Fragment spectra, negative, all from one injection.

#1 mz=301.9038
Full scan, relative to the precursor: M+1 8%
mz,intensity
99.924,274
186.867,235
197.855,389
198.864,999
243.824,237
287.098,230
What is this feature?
Likely inorganic or metal-containing ion. This scan alone may not settle the call. Observed at 314 s. Collision energy 21.5.

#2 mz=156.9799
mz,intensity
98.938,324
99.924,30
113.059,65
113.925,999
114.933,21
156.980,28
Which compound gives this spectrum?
Likely inorganic or metal-containing ion. Observed at 315 s. Collision energy 21.5.

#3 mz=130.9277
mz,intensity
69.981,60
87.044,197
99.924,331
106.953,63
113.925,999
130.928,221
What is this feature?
Likely inorganic or metal-containing ion. Observed at 315 s. Collision energy 21.5.

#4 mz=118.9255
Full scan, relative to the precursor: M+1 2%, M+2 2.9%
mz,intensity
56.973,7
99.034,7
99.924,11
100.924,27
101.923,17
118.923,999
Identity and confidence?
Likely inorganic or metal-containing ion. Observed at 315 s. Collision energy 21.5.

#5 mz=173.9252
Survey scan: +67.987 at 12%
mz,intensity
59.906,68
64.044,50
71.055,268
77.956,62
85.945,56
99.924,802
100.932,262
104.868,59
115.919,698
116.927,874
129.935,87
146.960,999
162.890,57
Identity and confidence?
Likely inorganic or metal-containing ion. Observed at 315 s. Collision energy 21.5.

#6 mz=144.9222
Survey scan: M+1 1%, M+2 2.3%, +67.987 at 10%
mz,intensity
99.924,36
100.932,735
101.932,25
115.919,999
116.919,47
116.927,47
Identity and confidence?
Likely inorganic or metal-containing ion. Observed at 316 s. Collision energy 21.5.

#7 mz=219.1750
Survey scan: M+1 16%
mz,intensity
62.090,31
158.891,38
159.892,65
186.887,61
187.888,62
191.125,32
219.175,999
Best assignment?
Likely inorganic or metal-containing ion. Observed at 316 s. Collision energy 21.5.

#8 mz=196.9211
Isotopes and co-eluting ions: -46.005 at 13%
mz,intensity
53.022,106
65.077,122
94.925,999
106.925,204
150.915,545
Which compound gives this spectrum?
Likely inorganic or metal-containing ion. This scan alone may not settle the call. Observed at 316 s. Collision energy 21.5.

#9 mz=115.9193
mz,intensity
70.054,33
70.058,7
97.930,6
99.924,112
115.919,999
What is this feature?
Likely inorganic or metal-containing ion. This scan alone may not settle the call. Observed at 316 s. Collision energy 21.5.

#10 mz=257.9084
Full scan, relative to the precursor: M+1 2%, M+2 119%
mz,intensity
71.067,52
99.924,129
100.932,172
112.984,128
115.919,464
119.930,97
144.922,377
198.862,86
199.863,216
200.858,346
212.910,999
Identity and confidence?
Likely inorganic or metal-containing ion. Observed at 316 s. Collision energy 21.5.

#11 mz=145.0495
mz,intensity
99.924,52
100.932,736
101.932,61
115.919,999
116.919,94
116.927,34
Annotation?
Likely inorganic or metal-containing ion. The spectrum may be mixed. Observed at 316 s. Collision energy 21.5.

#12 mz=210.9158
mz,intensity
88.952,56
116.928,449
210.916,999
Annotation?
Likely inorganic or metal-containing ion. This scan alone may not settle the call. Observed at 317 s. Collision energy 21.5.

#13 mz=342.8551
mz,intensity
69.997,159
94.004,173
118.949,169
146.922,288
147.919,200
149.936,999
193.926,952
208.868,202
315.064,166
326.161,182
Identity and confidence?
Likely inorganic or metal-containing ion. Observed at 317 s. Collision energy 21.5.

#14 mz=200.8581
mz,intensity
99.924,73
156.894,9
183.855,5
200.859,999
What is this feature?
Likely inorganic or metal-containing ion. This scan alone may not settle the call. Observed at 317 s. Collision energy 21.5.

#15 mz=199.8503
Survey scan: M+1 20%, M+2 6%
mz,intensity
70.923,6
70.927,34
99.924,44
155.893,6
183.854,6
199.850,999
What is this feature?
Likely inorganic or metal-containing ion. This scan alone may not settle the call. Observed at 318 s. Collision energy 21.5.

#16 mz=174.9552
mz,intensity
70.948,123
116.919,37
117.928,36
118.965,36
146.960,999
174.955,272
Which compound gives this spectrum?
Likely inorganic or metal-containing ion. Observed at 318 s. Collision energy 21.5.

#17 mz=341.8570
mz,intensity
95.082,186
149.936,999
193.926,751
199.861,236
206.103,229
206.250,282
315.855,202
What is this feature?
Likely inorganic or metal-containing ion. Observed at 318 s. Collision energy 21.5.

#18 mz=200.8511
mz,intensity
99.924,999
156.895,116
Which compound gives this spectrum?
Likely inorganic or metal-containing ion. This scan alone may not settle the call. The spectrum may be mixed. Observed at 319 s. Collision energy 21.5.

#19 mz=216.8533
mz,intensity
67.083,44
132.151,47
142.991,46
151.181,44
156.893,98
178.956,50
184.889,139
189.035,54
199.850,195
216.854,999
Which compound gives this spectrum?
Likely inorganic or metal-containing ion. This scan alone may not settle the call. Observed at 319 s. Collision energy 21.5.

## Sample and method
Organism or sample type: Solanum lycopersicum
Mass spectrometer: Thermo Q Exactive Plus Orbitrap
Extract: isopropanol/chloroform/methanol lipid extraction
Method: C30 reversed phase, negative mode
Material: roots
Strain: Moneymaker
Treatment: control (no waterlogging)
Sample: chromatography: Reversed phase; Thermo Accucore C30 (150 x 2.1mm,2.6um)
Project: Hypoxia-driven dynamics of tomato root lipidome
